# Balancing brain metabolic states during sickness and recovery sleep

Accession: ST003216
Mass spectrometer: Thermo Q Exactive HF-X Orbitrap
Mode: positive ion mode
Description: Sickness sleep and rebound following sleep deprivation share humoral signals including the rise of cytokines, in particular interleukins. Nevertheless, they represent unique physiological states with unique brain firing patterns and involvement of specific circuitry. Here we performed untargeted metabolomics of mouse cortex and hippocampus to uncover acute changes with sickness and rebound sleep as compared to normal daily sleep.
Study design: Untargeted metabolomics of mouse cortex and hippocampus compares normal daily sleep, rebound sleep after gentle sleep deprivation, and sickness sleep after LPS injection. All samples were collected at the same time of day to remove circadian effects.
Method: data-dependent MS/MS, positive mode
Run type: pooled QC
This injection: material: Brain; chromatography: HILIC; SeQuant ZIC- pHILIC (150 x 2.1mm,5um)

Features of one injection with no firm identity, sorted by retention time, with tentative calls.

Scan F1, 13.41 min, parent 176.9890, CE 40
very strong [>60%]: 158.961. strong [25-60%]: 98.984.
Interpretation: Reads as inorganic or metal-containing ion. Confidence 0.80. The spectrum may be mixed.

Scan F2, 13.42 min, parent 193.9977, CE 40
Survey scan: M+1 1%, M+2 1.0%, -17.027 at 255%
very strong [>60%]: 176.971 [CH7O6P2+ loss of NH3]. strong [25-60%]: 158.960 [CH5O5P2+ loss of H2O + NH3]. medium [5-25%]: 98.984. weak [<5%]: 72.081 123.011.
Interpretation: Likely Medronic acid, O=P(O)(O)CP(=O)(O)O (CH6O6P2, [M+NH4]+). Confidence 0.80.
Ranked candidates for CH6O6P2 [M+NH4]+: Medronic acid, O=P(O)(O)CP(=O)(O)O 0.80; not listed 0.20

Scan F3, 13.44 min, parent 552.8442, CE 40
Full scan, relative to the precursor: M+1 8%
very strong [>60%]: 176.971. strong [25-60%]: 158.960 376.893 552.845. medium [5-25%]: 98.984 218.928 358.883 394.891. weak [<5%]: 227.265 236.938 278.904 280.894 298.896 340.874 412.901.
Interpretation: Reads as inorganic or metal-containing ion. Confidence 0.80.

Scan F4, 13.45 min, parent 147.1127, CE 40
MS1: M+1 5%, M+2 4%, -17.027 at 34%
very strong [>60%]: 84.044 [C4H6NO+ loss of C2H9NO] 85.084. strong [25-60%]: 84.081 [C5H10N+ loss of CH5NO2] 100.076 [C5H10NO+ loss of CH5NO] 131.090. medium [5-25%]: 85.976 99.862 102.055 [C4H8NO2+ loss of C2H7N] 102.091 [C5H12NO+ loss of CH3NO] 121.028 121.040 130.050.
Interpretation: Ion formula C6H15N2O2+; adduct and structure open. Confidence 1.00.

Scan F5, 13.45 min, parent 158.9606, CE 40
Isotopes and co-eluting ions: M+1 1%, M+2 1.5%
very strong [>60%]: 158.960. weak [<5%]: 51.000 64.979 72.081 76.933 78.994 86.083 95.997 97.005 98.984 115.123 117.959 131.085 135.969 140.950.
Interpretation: Ion formula CH5O5P2+; adduct and structure open. Another ion of the same compound would help confirm this.

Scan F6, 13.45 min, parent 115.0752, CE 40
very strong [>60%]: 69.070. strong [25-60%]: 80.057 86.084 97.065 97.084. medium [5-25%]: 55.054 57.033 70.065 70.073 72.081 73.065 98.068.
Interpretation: Mass differences fit H2O to 97.065, CH2O2 to 69.070. Fragments with one fitting formula: 97.065 C6H9O+, 73.065 C4H9O+, 70.065 C4H8N+, 69.070 C5H9+, 57.033 C3H5O+, 55.054 C4H7+. The spectrum may be mixed.

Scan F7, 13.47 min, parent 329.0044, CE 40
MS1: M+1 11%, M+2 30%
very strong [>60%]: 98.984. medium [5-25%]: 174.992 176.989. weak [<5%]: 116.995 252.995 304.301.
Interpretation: Ion formula probably C9H19Cl3O4P+. What was isolated is the M+2 isotope of that ion. Confidence 0.78.

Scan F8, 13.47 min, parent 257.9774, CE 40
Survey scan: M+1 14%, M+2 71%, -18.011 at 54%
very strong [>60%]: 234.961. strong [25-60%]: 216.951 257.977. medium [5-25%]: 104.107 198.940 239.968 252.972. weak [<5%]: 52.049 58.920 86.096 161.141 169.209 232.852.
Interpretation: Reads as inorganic or metal-containing ion. Confidence 0.80.

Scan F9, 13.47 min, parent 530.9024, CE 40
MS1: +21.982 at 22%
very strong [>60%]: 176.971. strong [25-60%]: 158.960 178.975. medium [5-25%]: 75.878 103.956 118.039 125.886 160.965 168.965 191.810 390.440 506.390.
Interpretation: Reads as inorganic or metal-containing ion. Confidence 0.80.

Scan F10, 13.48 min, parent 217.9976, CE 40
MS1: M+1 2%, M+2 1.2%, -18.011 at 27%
very strong [>60%]: 158.960 [CH5O5P2+ loss of C2H5NO] 176.971 [CH7O6P2+ loss of C2H3N]. medium [5-25%]: 98.984.
Interpretation: Ion formula probably C3H10NO6P2+. Class: Organic phosphonic acids and derivatives. Confidence 0.68.

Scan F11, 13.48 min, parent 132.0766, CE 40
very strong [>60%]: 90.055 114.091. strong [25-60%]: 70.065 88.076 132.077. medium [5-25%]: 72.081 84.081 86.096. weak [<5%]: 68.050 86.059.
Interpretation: Ion formula C4H10N3O2+; adduct and structure open. The spectrum may be mixed.

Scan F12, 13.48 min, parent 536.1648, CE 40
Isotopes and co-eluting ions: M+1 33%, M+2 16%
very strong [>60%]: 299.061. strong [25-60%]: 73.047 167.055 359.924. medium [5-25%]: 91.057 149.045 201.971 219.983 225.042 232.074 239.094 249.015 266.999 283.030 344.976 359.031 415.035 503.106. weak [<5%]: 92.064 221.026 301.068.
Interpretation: Reads as siloxane background ion. Confidence 0.95.

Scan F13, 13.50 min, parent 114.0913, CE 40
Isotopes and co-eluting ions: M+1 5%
very strong [>60%]: 69.070 [C5H9+ loss of CH3NO]. strong [25-60%]: 80.057 97.065 [C6H9O+ loss of NH3] 97.084. medium [5-25%]: 55.054 [C4H7+ loss of C2H5NO] 70.065 [C4H8N+ loss of C2H4O] 70.073 72.081 [C4H10N+ loss of C2H2O] 73.065 [C4H9O+ loss of C2H3N] 86.084 87.075 97.077 98.068 98.097.
Interpretation: Likely formula C6H11NO ([M+H]+, ion C6H12NO+). Confidence 0.85.

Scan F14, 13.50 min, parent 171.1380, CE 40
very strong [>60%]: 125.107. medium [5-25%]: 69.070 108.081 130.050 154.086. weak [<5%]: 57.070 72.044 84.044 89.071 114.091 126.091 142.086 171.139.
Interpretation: Ion formula probably C10H19O2+. The spectrum may be mixed.

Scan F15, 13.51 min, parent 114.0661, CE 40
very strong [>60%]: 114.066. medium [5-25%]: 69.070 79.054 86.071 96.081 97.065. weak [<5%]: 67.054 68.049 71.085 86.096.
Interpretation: Ion formula C4H8N3O+; adduct and structure open. Another ion of the same compound would help confirm this. The spectrum may be mixed.
